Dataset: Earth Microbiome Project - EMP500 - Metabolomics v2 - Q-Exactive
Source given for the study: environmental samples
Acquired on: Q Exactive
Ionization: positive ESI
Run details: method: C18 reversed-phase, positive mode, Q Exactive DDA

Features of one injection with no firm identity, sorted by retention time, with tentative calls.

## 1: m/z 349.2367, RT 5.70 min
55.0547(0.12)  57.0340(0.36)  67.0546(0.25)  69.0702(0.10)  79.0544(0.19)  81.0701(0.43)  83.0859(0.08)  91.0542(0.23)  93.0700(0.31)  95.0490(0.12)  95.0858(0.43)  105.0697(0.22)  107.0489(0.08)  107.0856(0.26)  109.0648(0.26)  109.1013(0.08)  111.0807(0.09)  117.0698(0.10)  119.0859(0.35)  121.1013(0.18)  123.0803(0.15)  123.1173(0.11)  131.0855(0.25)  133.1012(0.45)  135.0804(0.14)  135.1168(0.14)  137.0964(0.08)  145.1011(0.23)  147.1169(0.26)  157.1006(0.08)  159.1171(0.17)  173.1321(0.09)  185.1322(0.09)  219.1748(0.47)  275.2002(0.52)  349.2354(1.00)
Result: Tentative formulas, best first: C21H33O4+ (score 0.51, explains 100%). If right, neutral C21H32O4, [M+H]+. By mass alone: 133.1012 C10H13+, 119.0859 C9H11+, 95.0858 C7H11+, 81.0701 C6H9+, 57.0340 C3H5O+.

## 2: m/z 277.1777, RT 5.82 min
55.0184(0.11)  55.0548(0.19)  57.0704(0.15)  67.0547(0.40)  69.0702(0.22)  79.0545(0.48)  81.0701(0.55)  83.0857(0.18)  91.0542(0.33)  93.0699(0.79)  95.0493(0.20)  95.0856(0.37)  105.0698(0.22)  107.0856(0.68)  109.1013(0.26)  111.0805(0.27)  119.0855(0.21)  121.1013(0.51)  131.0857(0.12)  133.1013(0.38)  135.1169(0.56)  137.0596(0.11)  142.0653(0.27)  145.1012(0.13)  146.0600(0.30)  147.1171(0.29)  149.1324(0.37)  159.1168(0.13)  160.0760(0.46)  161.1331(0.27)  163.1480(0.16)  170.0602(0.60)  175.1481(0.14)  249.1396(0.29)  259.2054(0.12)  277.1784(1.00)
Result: Tentative composition C15H26NaO3+. This scan alone may not settle the call. Estimated probability 0.71.

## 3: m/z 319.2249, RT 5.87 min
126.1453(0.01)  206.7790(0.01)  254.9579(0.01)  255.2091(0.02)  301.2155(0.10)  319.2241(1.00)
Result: Likely formula C18H32O3 ([M+Na]+, ion C18H32NaO3+).

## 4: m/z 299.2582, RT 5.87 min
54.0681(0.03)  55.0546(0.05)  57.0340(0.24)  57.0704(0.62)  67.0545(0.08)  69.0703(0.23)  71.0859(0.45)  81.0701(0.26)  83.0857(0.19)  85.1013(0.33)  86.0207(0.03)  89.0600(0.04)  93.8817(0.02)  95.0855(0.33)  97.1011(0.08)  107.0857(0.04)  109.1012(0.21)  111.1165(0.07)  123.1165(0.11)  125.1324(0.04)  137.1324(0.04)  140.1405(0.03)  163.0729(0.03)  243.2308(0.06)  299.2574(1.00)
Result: Fragments: 95.0855 C7H11+, 85.1013 C6H13+, 71.0859 C5H11+, 57.0704 C4H9+. Probably MG 15:0, C18H36O4, as [M+H-H2O]+. Estimated probability 0.81.

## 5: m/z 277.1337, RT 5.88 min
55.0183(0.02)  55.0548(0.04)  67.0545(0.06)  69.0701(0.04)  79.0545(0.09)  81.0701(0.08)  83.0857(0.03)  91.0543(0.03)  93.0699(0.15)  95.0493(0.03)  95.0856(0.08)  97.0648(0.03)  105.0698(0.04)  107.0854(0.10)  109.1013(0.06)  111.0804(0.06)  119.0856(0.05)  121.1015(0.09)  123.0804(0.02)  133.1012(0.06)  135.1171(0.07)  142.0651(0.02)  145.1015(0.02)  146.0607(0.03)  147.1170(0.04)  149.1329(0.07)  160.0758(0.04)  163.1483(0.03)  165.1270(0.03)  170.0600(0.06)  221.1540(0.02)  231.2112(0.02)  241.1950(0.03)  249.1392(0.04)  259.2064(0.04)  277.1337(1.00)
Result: The ion is C18H17N2O+. This scan alone may not settle the call. Estimated probability 0.94.

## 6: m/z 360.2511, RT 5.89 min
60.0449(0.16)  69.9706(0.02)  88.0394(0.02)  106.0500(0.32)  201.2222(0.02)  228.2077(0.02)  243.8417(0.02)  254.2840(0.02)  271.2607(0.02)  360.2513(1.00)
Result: Tentative composition C20H35NNaO3+. Another ion of the same compound would help confirm this. Estimated probability 0.86.

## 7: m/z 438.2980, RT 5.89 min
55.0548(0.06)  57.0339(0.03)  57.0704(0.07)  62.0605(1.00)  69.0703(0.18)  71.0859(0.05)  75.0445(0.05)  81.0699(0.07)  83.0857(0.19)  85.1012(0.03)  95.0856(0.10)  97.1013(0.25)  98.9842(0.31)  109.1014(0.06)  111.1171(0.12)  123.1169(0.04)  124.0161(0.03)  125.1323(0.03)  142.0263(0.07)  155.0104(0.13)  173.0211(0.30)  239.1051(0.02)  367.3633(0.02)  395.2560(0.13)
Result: Likely formula C21H44NO6P ([M+H]+, ion C21H45NO6P+). Class: Glycerophospholipids. Estimated probability 0.99.

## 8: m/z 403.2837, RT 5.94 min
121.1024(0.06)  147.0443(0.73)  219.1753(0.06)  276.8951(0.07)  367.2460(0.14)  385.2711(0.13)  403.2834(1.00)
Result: Tentative formulas, best first: C25H39O4+ (score 0.66, explains 36%).

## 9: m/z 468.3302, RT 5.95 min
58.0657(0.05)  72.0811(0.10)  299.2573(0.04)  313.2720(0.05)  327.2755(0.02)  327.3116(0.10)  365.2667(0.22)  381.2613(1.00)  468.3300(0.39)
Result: Tentative composition C24H47NNaO6+. This scan alone may not settle the call. Estimated probability 0.71.

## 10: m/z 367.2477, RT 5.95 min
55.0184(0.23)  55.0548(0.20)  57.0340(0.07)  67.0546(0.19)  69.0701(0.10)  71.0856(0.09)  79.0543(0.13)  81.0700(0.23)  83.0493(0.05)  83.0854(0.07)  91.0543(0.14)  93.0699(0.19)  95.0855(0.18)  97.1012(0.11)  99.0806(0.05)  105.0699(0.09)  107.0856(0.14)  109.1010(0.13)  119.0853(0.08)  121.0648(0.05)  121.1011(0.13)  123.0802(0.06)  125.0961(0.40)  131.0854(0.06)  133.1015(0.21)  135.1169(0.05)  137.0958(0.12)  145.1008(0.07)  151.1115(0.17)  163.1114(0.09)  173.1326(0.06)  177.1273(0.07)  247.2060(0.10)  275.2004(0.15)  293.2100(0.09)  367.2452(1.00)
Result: By mass alone: 133.1015 C10H13+, 125.0961 C8H13O+, 93.0699 C7H9+, 81.0700 C6H9+, 67.0546 C5H7+.

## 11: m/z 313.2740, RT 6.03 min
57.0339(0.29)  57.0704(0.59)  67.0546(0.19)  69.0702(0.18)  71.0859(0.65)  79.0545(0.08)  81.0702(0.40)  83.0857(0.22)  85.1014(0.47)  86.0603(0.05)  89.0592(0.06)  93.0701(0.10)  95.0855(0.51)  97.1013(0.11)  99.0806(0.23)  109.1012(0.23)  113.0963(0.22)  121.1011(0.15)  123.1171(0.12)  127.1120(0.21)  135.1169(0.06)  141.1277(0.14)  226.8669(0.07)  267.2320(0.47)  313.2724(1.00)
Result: Peaks explained: 95.0855 C7H11+, 85.1014 C6H13+, 71.0859 C5H11+, 57.0704 C4H9+. Probably MG 16:0, C19H38O4, as [M+H-H2O]+. Estimated probability 0.80.

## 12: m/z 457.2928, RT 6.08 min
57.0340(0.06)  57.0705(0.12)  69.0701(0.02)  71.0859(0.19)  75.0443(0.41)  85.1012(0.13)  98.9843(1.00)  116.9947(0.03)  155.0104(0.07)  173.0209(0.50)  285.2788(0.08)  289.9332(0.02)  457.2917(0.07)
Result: Probably LPG O-15:0, C21H45O8P, as [M+H]+. Estimated probability 0.76.

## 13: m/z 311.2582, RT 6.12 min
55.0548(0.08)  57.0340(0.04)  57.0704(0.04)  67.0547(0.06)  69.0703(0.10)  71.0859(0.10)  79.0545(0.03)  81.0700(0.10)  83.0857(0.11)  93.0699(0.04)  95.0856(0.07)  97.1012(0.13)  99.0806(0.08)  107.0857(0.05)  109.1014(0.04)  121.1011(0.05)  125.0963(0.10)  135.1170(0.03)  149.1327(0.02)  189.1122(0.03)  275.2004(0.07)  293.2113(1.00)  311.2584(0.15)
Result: Fragment formulas: 125.0963 C8H13O+, 97.1012 C7H13+, 83.0857 C6H11+, 81.0700 C6H9+, 71.0859 C5H11+, 69.0703 C5H9+. The ion is C19H35O3+. Much of the strong signal is not assigned to this ion.

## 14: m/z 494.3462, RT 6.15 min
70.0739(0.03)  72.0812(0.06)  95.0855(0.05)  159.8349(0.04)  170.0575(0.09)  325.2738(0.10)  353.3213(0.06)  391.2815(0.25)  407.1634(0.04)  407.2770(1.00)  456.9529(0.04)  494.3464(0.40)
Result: Tentative composition C26H49NNaO6+. This scan alone may not settle the call. Estimated probability 0.71.

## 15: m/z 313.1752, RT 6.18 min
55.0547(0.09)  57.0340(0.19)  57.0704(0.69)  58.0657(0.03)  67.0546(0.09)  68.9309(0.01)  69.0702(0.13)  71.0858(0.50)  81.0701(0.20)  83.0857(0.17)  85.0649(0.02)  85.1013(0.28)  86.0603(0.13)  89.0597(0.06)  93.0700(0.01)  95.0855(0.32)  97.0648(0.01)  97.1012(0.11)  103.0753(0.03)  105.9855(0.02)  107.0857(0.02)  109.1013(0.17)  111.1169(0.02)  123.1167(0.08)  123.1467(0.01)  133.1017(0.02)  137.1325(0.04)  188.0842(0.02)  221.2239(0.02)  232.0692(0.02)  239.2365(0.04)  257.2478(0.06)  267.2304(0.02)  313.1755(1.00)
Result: Tentative formulas, best first: C15H25N2O5+ (score 0.18, explains 92%). By mass alone: 95.0855 C7H11+, 85.1013 C6H13+, 81.0701 C6H9+, 71.0858 C5H11+, 57.0704 C4H9+.

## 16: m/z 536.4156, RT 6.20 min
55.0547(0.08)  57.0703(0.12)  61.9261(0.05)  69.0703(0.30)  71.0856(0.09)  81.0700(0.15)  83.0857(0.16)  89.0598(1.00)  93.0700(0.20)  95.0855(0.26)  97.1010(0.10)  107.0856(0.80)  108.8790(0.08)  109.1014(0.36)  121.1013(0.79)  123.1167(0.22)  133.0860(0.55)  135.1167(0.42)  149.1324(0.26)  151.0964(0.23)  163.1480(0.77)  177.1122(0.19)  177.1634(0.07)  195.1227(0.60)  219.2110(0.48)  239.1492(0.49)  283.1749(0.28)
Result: Assigned ions: 195.1227 C8H19O5+, 163.1480 C12H19+, 121.1013 C9H13+, 107.0856 C8H11+. Likely formula C28H54O8 ([M+NH4]+, ion C28H58NO8+). Estimated probability 0.76.
